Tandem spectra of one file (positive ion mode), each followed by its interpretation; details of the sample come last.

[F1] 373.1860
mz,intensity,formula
101.0598,10,C5H9O2+
111.0441,26,C6H7O2+
129.0547,13,C6H9O3+
155.0704,50,C8H11O3+
173.0810,100,C8H13O4+
216.9509,14,
306.9252,15,
344.9049,44,
362.9150,12,
373.1866,32,C18H29O8+ precursor
Which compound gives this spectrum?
C18H29O8+; most likely C18H28O8 as [M+H]+. No structure assigned. RT = 0.5 min.
Structure candidates for C18H28O8 [M+H]+, most likely first: O=C1CCCCC(=O)OCCOC(=O)CCCCC(=O)OCCCCO1 (in silico) 0.12; O=C1CCCCC(=O)OCCCCOC(=O)CCC(=O)OCCCCO1 (in silico) 0.03; something else 0.85

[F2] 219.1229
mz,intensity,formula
84.9599,14,
101.0598,66,C5H9O2+
111.0441,61,C6H7O2+
129.0547,68,C6H9O3+
147.0653,53,C6H11O4+
190.9888,25,
194.9734,22,
195.9742,100,
200.9731,35,
213.9851,16,
What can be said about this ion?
C10H19O5+; most likely C10H18O5 as [M+H]+. No structure assigned. RT = 0.5 min.
Structure candidates for C10H18O5 [M+H]+, most likely first: 6-(2-hydroxybutoxy)-6-oxohexanoic acid, CCC(O)COC(=O)CCCCC(=O)O 0.23; 6-(1-hydroxybutan-2-yloxy)-6-oxohexanoic acid, CCC(CO)OC(=O)CCCCC(=O)O 0.04; 6-(3-hydroxybutoxy)-6-oxohexanoic acid, CC(O)CCOC(=O)CCCCC(=O)O 0.04; AA-BD linear, O=C(O)CCCCC(=O)OCCCCO 0.03; something else 0.66

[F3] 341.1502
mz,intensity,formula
106.0654,11,C7H8N+
132.0446,100,C8H6NO+
150.0551,15,C8H8NO2+
220.9819,7,
225.1025,18,C14H13N2O+
269.0924,16,C15H13N2O3+
272.9036,9,
290.9137,11,
322.9369,18,
335.9122,8,
What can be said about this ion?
Tentative composition C19H21N2O4+. RT = 0.6 min

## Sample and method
Source given for the study: environmental samples
MS platform: Q Exactive
Preparation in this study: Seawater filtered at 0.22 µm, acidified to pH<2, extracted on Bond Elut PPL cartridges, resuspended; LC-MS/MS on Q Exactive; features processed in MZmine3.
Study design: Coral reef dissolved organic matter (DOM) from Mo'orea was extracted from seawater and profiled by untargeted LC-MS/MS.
Method: Q Exactive LC-MS/MS, PPL extract
Material: seawater DOM (PPL extract)
Setting: coral reef, Mo'orea
Project: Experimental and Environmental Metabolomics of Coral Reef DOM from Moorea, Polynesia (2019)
